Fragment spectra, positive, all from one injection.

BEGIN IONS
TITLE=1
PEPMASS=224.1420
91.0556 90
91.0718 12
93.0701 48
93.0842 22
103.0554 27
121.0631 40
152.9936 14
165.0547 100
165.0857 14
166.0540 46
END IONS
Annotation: Candidate ion formulas, none certain: C11H18N3O2+ (score 0.17, explains 55%). Elutes at 0.3 min.

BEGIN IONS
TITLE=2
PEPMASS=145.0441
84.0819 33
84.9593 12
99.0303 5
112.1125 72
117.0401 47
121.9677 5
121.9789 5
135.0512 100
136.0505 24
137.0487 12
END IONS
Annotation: Unassigned. Elutes at 0.6 min.

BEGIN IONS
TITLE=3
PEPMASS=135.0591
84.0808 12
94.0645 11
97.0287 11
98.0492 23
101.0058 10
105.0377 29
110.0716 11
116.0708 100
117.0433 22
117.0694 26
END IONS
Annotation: Unassigned. Elutes at 0.6 min.

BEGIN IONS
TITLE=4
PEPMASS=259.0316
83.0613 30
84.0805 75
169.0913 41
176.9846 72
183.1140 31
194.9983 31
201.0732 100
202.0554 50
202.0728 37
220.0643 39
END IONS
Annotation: No annotation. Elutes at 0.6 min.

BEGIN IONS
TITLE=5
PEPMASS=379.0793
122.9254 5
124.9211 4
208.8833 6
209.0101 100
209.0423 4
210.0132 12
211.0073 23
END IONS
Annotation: Candidate ion formulas, none certain: C17H19N2O4S2+ (score 0.08, explains 77%). Elutes at 0.6 min.

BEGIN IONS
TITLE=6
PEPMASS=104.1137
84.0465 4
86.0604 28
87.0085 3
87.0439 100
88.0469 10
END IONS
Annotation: No confident match or formula. Elutes at 0.7 min.

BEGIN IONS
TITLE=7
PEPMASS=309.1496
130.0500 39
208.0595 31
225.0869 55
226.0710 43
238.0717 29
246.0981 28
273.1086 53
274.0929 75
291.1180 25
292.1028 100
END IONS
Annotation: No annotation. Elutes at 0.8 min.

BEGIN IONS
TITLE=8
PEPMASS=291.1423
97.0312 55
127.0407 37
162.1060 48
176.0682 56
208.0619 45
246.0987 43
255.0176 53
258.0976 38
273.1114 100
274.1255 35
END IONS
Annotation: No confident match or formula. Elutes at 0.8 min.

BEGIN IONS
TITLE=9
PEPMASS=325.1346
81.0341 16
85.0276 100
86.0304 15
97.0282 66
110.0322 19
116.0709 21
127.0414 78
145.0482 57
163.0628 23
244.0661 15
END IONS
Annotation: Small ions: 116.0709 C5H10NO2+. Candidate ion formulas, none certain: C15H22N2O4P+ (score 0.21, explains 86%). Elutes at 0.8 min.

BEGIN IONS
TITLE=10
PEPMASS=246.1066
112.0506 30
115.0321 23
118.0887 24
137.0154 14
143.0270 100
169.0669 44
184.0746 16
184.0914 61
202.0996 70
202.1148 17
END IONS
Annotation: Precursor loses CO2 to 202.1148. Elutes at 0.8 min.

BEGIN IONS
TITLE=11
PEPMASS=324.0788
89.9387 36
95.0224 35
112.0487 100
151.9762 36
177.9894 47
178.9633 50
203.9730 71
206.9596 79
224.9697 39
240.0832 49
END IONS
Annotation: Small ions: 112.0487 C4H6N3O+. Elutes at 1.0 min.

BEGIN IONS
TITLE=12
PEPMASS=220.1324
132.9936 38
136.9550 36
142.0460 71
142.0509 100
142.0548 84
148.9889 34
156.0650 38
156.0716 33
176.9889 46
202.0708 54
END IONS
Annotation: No annotation. Elutes at 1.1 min.

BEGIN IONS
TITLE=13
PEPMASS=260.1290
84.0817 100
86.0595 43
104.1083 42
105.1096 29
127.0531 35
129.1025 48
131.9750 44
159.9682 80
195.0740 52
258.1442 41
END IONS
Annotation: Small ions: 104.1083 C5H14NO+, 86.0595 C4H8NO+, 84.0817 C5H10N+. Often a marker: 104.1083 (choline), 84.0817 (lysine or pipecolate immonium); isomers are possible. Elutes at 1.1 min.

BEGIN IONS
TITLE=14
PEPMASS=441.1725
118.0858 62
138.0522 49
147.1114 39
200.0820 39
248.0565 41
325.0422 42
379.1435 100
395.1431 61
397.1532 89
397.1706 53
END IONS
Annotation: Small ions: 147.1114 C6H15N2O2+, 118.0858 C5H12NO2+. Elutes at 1.2 min.

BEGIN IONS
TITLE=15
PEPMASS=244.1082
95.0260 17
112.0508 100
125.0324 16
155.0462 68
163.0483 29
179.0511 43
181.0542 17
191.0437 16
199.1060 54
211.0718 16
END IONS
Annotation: Not annotated. Elutes at 1.3 min.

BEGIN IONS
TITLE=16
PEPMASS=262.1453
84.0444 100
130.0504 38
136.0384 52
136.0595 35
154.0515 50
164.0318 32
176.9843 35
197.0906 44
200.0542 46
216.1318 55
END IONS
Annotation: Best ion formula, uncertain: C15H20NO3+. Much of the strong signal is not assigned to this ion. Elutes at 1.4 min.

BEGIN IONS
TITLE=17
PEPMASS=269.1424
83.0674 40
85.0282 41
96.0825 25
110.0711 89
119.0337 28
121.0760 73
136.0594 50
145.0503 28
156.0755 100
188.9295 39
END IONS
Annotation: Small ions: 96.0825 C6H10N+. Elutes at 1.4 min.

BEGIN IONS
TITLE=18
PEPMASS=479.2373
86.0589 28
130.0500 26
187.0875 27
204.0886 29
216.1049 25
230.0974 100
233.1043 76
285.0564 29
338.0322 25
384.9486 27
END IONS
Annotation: Small ions: 86.0589 C4H8NO+. Elutes at 1.5 min.

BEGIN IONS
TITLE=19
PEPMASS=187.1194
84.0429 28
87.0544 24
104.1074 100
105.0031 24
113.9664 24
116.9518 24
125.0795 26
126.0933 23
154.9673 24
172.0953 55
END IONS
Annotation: Small ions: 104.1074 C5H14NO+, 87.0544 C3H7N2O+. Often a marker: 104.1074 (choline); isomers are possible. Elutes at 1.5 min.

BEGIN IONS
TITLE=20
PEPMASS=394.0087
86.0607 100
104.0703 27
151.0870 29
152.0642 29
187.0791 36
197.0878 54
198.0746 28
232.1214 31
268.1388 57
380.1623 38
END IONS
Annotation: Small ions: 104.0703 C4H10NO2+, 86.0607 C4H8NO+. Elutes at 1.6 min.

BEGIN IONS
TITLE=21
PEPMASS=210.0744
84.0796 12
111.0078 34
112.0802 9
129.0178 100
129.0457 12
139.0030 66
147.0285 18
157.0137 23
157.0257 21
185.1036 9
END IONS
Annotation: Small ions: 84.0796 C5H10N+. Elutes at 1.6 min.

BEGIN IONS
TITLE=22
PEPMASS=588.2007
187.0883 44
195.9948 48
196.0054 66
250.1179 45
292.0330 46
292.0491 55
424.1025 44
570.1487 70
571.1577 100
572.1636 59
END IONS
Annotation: No confident match or formula. Elutes at 1.8 min.

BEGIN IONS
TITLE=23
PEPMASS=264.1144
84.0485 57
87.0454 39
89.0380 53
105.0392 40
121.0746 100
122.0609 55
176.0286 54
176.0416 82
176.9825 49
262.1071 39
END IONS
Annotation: Precursor loses C6H12O6 to 84.0485. Small ions: 87.0454 C4H7O2+. Elutes at 1.9 min.

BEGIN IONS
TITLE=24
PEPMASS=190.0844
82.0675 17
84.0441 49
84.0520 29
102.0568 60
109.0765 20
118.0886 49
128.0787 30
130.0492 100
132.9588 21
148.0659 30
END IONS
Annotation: The ion is C6H12N3O4+. This scan alone may not settle the call. Elutes at 2.1 min.

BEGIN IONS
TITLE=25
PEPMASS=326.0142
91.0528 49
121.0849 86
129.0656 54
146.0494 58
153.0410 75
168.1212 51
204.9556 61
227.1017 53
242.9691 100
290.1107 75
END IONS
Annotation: Small ions: 121.0849 C5H13O3+. Elutes at 2.1 min.

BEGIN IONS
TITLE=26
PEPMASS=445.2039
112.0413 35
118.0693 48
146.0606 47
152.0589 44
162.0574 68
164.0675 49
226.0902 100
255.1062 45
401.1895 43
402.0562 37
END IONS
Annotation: Small ions: 112.0413 C5H6NO2+. Elutes at 2.8 min.

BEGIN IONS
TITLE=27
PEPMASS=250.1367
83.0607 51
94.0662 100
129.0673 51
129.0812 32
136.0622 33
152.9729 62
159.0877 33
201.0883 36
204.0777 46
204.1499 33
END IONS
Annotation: Small ions: 94.0662 C6H8N+. Elutes at 2.8 min.

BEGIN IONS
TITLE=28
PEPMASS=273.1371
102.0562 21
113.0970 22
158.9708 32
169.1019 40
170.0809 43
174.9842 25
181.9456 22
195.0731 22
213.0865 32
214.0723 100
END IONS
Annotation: Small ions: 102.0562 C4H8NO2+. Candidate ion formulas, none certain: C14H17N4O2+ (score 0.08, explains 44%). Elutes at 2.8 min.

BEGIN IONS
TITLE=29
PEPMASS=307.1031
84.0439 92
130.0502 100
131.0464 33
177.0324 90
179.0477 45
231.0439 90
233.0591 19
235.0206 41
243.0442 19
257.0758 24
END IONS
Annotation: Unknown. Elutes at 3.2 min.

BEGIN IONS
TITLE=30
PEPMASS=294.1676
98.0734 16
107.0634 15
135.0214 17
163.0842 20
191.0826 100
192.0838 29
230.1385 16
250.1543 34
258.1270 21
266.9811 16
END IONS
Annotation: Not annotated. Elutes at 4.2 min.

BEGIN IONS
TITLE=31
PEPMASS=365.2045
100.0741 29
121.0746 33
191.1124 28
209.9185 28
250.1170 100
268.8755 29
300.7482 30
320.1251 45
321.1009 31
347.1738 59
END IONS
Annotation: No annotation. Elutes at 4.5 min.

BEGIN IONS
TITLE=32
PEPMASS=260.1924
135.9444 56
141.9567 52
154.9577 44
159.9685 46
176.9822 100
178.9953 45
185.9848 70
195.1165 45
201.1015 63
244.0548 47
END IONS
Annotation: Unassigned. Elutes at 4.5 min.

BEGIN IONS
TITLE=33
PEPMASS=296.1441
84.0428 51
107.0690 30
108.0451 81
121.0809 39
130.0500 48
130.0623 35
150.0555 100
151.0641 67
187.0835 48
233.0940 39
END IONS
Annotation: Small ions: 107.0690 C4H11O3+. Elutes at 4.7 min.

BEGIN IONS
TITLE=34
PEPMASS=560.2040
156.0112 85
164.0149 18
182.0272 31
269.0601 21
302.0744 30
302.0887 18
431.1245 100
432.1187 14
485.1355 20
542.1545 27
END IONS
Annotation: Candidate ion formulas, none certain: C23H35N3O11P+ (score 0.22, explains 91%); C30H31N3O6P+ (score 0.09, explains 96%). Elutes at 4.8 min.
